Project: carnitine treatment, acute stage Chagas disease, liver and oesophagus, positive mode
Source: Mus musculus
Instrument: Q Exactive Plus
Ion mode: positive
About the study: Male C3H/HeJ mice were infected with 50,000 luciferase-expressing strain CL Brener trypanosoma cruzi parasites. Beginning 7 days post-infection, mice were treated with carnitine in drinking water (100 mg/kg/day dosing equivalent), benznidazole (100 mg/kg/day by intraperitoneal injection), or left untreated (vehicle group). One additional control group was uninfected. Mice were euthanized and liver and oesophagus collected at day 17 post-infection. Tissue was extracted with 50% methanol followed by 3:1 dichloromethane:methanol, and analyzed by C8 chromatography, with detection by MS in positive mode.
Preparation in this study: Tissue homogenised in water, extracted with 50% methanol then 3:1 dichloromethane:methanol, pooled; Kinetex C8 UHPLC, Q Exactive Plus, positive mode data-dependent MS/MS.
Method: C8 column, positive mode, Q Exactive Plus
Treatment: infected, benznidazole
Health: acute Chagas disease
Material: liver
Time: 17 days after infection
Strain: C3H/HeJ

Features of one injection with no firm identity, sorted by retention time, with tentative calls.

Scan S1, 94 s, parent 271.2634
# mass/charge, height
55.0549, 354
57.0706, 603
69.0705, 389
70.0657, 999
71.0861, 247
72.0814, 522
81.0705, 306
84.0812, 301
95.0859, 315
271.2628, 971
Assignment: Fragments with one fitting formula: 71.0861 C5H11+, 70.0657 C4H8N+, 69.0705 C5H9+, 57.0706 C4H9+, 55.0549 C4H7+. No confident formula. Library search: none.

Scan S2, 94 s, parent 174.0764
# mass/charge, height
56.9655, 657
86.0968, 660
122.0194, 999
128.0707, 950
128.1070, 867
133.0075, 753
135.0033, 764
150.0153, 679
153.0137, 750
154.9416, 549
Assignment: The ion is C7H12NO4+. A better scan would help confirm this. Much of the strong signal is not assigned to this ion.

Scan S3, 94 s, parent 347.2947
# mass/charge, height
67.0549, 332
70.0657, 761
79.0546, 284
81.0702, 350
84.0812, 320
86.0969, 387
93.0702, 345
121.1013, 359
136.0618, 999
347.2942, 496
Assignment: Fragments with one fitting formula: 121.1013 C9H13+, 93.0702 C7H9+, 86.0969 C5H12N+, 84.0812 C5H10N+, 81.0702 C6H9+, 79.0546 C6H7+, 70.0657 C4H8N+, 67.0549 C5H7+. No confident formula. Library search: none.
